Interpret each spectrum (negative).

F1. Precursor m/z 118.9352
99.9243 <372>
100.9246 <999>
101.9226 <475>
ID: Reads as inorganic or metal-containing ion. This scan alone may not settle the call. Estimated probability 0.78. The spectrum may be mixed. It comes off at 8.1 min. Energy setting: 21.5.

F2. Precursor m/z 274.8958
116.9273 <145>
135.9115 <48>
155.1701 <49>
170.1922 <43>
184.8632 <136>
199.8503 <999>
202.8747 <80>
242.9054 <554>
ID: Reads as inorganic or metal-containing ion. Estimated probability 0.80. It comes off at 8.1 min. Energy setting: 21.5.

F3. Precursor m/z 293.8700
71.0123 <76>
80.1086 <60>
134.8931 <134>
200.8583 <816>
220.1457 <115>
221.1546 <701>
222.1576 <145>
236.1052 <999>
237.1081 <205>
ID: Reads as inorganic or metal-containing ion. Estimated probability 0.80. The spectrum may be mixed. It comes off at 8.1 min. Energy setting: 21.5.

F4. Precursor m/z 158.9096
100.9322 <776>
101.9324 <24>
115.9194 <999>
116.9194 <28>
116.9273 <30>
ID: Reads as inorganic or metal-containing ion. Estimated probability 0.80. The spectrum may be mixed. It comes off at 8.1 min. Energy setting: 21.5.

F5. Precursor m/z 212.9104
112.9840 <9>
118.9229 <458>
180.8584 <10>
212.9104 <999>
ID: Reads as inorganic or metal-containing ion. Estimated probability 0.80. It comes off at 8.1 min. Energy setting: 21.5.

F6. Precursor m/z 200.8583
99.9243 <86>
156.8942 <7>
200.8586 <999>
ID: Reads as inorganic or metal-containing ion. This scan alone may not settle the call. Estimated probability 0.78. It comes off at 8.1 min. Energy setting: 21.5.

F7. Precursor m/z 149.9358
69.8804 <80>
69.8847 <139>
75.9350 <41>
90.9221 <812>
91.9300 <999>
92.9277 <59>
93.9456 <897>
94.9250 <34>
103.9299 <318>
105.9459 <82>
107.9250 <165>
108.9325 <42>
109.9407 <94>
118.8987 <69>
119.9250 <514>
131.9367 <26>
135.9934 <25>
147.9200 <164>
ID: Reads as inorganic or metal-containing ion. Estimated probability 0.80. It comes off at 8.1 min. Energy setting: 21.5.

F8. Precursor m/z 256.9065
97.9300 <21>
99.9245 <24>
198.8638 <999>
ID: Reads as inorganic or metal-containing ion. This scan alone may not settle the call. Estimated probability 0.78. It comes off at 8.1 min. Energy setting: 21.5.

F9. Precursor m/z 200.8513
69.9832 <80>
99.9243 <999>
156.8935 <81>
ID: Reads as inorganic or metal-containing ion. This scan alone may not settle the call. Estimated probability 0.78. The spectrum may be mixed. It comes off at 8.1 min. Energy setting: 21.5.

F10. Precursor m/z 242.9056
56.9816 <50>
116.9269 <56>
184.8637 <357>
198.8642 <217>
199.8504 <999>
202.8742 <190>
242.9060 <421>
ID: Reads as inorganic or metal-containing ion. Estimated probability 0.80. It comes off at 8.1 min. Energy setting: 21.5.

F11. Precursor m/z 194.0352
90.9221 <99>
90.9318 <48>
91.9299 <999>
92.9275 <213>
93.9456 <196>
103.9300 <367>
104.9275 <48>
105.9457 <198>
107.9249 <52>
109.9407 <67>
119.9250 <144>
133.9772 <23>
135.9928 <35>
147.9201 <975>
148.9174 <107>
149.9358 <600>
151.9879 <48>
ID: Reads as inorganic or metal-containing ion. Estimated probability 0.80. The spectrum may be mixed. It comes off at 8.1 min. Energy setting: 21.5.

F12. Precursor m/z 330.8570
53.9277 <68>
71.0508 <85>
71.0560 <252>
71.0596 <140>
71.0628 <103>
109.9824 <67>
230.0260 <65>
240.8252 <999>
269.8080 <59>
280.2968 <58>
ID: Reads as inorganic or metal-containing ion. Estimated probability 0.80. It comes off at 8.1 min. Energy setting: 21.5.

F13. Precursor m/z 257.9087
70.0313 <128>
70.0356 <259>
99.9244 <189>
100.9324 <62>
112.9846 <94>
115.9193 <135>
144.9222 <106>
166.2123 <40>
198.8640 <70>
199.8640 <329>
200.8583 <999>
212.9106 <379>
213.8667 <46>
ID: Reads as inorganic or metal-containing ion. Estimated probability 0.80. It comes off at 8.2 min. Energy setting: 21.5.

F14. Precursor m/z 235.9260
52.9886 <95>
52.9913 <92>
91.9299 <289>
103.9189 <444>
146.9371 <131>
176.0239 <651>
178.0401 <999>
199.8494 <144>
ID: Reads as inorganic or metal-containing ion. This scan alone may not settle the call. Estimated probability 0.78. It comes off at 8.2 min. Energy setting: 21.5.

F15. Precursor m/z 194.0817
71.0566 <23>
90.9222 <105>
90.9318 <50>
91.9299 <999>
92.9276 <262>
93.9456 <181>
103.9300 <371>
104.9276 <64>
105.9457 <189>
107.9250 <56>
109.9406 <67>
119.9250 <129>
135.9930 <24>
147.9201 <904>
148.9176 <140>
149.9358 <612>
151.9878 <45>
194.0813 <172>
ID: Reads as inorganic or metal-containing ion. Estimated probability 0.80. The spectrum may be mixed. It comes off at 8.2 min. Energy setting: 21.5.

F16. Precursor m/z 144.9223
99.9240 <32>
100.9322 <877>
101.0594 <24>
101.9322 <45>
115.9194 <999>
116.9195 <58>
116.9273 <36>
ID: Reads as inorganic or metal-containing ion. Estimated probability 0.80. It comes off at 8.2 min. Energy setting: 21.5.

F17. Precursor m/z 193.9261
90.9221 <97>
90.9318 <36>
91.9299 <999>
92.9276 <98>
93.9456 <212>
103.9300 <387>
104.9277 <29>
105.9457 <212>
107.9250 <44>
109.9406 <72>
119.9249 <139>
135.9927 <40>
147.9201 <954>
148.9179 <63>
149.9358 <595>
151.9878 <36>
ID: Reads as inorganic or metal-containing ion. Estimated probability 0.80. It comes off at 8.2 min. Energy setting: 21.5.

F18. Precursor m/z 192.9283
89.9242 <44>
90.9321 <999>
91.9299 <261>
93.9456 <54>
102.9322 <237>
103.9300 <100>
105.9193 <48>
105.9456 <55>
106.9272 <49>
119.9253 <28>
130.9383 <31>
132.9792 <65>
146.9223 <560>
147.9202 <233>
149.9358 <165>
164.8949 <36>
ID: Reads as inorganic or metal-containing ion. Estimated probability 0.80. It comes off at 8.2 min. Energy setting: 21.5.

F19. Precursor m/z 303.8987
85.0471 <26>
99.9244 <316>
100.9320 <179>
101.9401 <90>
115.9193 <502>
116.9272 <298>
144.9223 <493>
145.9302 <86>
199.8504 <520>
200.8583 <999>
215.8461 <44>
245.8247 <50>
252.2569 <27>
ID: Reads as inorganic or metal-containing ion. Estimated probability 0.80. It comes off at 8.2 min. Energy setting: 21.5.

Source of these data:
Sample origin: Solanum lycopersicum
Acquired on: Thermo Q Exactive Plus Orbitrap
Treatment: control (no waterlogging)
Extract: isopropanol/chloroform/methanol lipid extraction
Method: C30 reversed phase, negative mode
Strain: Moneymaker
Material: roots
Study: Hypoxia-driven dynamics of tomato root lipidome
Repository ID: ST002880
